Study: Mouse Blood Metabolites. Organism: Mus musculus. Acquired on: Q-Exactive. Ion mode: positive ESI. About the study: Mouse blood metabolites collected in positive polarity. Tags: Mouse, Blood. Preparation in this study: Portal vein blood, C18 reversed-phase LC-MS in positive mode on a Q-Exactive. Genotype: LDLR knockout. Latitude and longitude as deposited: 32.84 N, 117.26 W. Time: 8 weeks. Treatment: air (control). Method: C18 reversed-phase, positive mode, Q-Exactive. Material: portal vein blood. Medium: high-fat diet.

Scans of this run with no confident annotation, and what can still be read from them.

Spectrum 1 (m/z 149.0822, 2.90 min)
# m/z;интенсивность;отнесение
67.029;100;C3H3N2+
67.935;1;
68.033;4;
68.050;5;C4H6N+
69.045;2;
81.045;3;
82.065;2;
83.060;2;
95.060;2;
105.963;2;
107.061;5;C6H7N2+
108.056;4;C5H6N3+
108.068;7;
109.040;2;
109.065;2;
109.076;9;C6H9N2+
110.047;2;
110.072;5;C5H8N3+
110.084;5;
111.079;9;
121.966;3;
122.072;4;C6H8N3+
123.092;3;
124.087;3;
126.972;2;
133.076;2;
134.071;2;
149.082;10;C7H9N4+ precursor
C7H9N4+; most likely C7H8N4 as [M+H]+. No structure assigned.
Possible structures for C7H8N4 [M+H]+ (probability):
(2,6-dimethylpyrimidin-4-yl)cyanamide, Cc1cc(NC#N)nc(C)n1, p=40%
(4,6-Dimethylpyrimidin-2-yl)cyanamide, Cc1cc(C)nc(NC#N)n1, p=14%
5,7-dimethyl-[1,2,4]triazolo[1,5-a]pyrimidine, Cc1cc(C)n2ncnc2n1, p=10%
not listed, p=36%

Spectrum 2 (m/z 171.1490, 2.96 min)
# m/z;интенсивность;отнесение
55.055;9;C4H7+
59.061;9;C2H7N2+
69.071;5;C5H9+
70.065;10;C4H8N+
72.045;62;C3H6NO+
72.081;23;C4H10N+
83.061;5;C4H7N2+
83.086;18;C6H11+
85.077;8;C4H9N2+
88.076;11;C4H10NO+
89.071;97;C3H9N2O+
90.075;6;
107.952;6;
111.092;23;C6H11N2+
113.071;9;C5H9N2O+
113.107;16;C6H13N2+
122.021;7;
125.961;9;
126.093;8;
128.120;6;
130.967;14;
148.977;28;
149.941;11;
150.014;13;
154.099;6;
154.134;13;
156.115;10;
171.149;100;C9H19N2O+ precursor
Tentatively 3-Cyclohexyl-1,1-dimethylurea, CN(C)C(=O)NC1CCCCC1 (C9H18N2O, [M+H]+).
Possible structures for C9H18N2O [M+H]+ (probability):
3-Cyclohexyl-1,1-dimethylurea, CN(C)C(=O)NC1CCCCC1, p=55%
not listed, p=45%

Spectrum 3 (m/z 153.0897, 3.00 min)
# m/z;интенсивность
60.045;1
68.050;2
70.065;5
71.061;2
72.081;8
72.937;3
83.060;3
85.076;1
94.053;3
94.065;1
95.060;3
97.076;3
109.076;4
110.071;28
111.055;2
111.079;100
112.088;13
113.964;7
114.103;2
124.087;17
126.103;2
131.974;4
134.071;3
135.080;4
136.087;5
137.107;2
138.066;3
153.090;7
Precursor loses C2H2O to 111.079. Low-mass fragments fit 72.081 C4H10N+. Formula: undetermined. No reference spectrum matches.

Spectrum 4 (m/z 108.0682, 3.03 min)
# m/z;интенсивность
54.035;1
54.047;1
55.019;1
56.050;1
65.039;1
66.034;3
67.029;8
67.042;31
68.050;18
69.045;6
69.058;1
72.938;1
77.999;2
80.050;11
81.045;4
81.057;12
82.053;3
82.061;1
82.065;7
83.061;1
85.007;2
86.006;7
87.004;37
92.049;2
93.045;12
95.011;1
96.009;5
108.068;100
Precursor loses HCN to 81.057. Low-mass fragments fit 93.045 C5H5N2+, 81.045 C4H5N2+, 80.050 C5H6N+, 69.045 C3H5N2+, 68.050 C4H6N+, 67.029 C3H3N2+, 66.034 C4H4N+. Formula: undetermined. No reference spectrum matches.

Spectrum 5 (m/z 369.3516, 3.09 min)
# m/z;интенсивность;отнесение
57.070;7;C4H9+
60.081;12;
69.070;10;C5H9+
71.086;5;C5H11+
81.070;15;C6H9+
83.086;8;C6H11+
85.028;100;
93.071;5;C7H9+
95.086;16;C7H11+
97.102;8;C7H13+
105.071;5;C8H9+
107.087;6;
109.101;18;C8H13+
119.086;7;C9H11+
121.101;10;C9H13+
123.117;8;C9H15+
133.101;8;C10H13+
135.117;18;C10H15+
147.117;31;C11H15+
149.134;9;
161.132;21;C12H17+
175.149;8;C13H19+
203.183;5;
215.179;7;C16H23+
233.230;5;
243.215;6;
311.226;5;
369.351;33;C27H45+ precursor
The ion is C27H45+.

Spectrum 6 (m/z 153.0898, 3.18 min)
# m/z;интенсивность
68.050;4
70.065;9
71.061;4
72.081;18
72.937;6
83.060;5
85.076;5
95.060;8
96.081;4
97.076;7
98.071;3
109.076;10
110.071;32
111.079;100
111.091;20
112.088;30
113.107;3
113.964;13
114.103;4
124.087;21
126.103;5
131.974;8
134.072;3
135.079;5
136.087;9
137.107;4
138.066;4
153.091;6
Precursor loses C2H2O to 111.079. Low-mass fragments fit 109.076 C6H9N2+, 97.076 C5H9N2+, 95.060 C5H7N2+, 83.060 C4H7N2+, 72.081 C4H10N+. Formula: undetermined. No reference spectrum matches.

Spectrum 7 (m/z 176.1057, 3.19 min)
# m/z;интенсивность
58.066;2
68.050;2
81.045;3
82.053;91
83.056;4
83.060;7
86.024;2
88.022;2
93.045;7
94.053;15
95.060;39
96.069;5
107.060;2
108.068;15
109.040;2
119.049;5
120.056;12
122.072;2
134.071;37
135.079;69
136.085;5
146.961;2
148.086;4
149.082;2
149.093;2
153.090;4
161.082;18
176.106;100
Best ion formula, uncertain: C11H14NO+. The call may need more than this one scan.

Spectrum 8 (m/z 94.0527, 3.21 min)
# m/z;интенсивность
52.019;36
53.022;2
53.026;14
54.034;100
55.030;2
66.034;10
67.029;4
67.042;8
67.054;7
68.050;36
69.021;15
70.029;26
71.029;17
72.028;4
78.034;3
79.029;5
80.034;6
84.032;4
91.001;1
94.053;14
Low-mass fragments fit 66.034 C4H4N+, 54.034 C3H4N+, 52.019 C3H2N+. Formula: undetermined. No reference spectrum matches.

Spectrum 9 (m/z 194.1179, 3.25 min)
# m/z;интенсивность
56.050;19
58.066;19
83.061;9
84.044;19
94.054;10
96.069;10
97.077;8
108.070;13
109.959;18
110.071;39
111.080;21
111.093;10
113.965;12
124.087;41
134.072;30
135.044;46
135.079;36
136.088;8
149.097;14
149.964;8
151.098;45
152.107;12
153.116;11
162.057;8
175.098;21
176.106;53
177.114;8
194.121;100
Precursor loses C2H2O to 152.107, CH3NO to 149.097, C3H9N to 135.044. Low-mass fragments fit 149.097 C10H13O+, 84.044 C4H6NO+, 58.066 C3H8N+, 56.050 C3H6N+. Formula: undetermined. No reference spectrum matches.

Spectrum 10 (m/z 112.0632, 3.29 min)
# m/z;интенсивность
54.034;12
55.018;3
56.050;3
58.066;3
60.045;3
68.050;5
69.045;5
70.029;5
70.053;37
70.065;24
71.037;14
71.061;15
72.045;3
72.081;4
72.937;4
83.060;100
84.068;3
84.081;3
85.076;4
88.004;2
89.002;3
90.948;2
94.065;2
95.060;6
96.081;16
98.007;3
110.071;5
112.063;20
Precursor loses C2H2O to 70.053. Low-mass fragments fit 95.060 C5H7N2+, 83.060 C4H7N2+, 71.061 C3H7N2+, 70.065 C4H8N+, 68.050 C4H6N+, 54.034 C3H4N+. Formula: undetermined. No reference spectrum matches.

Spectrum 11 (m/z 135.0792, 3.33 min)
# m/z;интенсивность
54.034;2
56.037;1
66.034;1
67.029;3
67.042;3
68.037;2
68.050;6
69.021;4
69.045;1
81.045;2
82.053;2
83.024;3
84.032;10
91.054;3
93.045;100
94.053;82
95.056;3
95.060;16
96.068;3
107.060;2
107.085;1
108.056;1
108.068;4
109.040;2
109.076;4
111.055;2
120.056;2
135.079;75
Low-mass fragments fit 95.060 C5H7N2+, 93.045 C5H5N2+, 68.050 C4H6N+. Formula: undetermined. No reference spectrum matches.

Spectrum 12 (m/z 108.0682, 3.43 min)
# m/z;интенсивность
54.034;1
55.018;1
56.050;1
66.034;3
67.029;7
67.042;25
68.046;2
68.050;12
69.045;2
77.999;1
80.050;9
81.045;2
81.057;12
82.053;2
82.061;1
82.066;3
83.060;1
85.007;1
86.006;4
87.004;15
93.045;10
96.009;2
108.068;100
Precursor loses HCN to 81.057. Low-mass fragments fit 93.045 C5H5N2+, 81.045 C4H5N2+, 80.050 C5H6N+, 69.045 C3H5N2+, 68.050 C4H6N+, 67.029 C3H3N2+, 66.034 C4H4N+. Formula: undetermined. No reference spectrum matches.

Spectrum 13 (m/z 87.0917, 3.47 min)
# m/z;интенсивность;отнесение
53.039;1;
58.066;6;C3H8N+
59.061;4;
60.045;4;
69.034;1;
69.058;1;
70.029;1;
70.065;100;C4H8N+
71.013;1;
71.049;5;
71.069;4;
72.081;2;
87.092;97;C4H11N2+ precursor
Tentatively Piperazine, C1CNCCN1 (C4H10N2, [M+H]+).
Possible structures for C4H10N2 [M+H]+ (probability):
Piperazine, C1CNCCN1, p=70%
pyrrolidin-3-amine, NC1CCNC1, p=4%
not listed, p=26%

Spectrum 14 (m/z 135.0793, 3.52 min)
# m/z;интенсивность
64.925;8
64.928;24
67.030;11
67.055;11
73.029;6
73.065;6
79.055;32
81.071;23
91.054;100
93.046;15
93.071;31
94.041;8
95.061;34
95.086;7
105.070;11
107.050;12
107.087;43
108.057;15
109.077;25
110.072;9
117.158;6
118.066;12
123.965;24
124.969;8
Low-mass fragments fit 107.050 C7H7O+, 105.070 C8H9+, 95.086 C7H11+, 95.061 C5H7N2+, 93.071 C7H9+, 91.054 C7H7+, 81.071 C6H9+, 79.055 C6H7+, 73.065 C4H9O+, 73.029 C3H5O2+, 67.055 C5H7+, 67.030 C3H3N2+. Formula: undetermined. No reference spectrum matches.

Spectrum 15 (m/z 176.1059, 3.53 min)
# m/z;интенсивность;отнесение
52.031;2;
58.066;34;C3H8N+
88.022;15;
91.054;26;C7H7+
105.934;3;
119.049;100;C8H7O+
128.953;5;
132.082;3;
135.068;3;
136.088;5;
149.024;21;
152.966;4;
154.855;3;
172.955;3;
C11H14NO+; most likely C11H13NO as [M+H]+. No structure assigned.
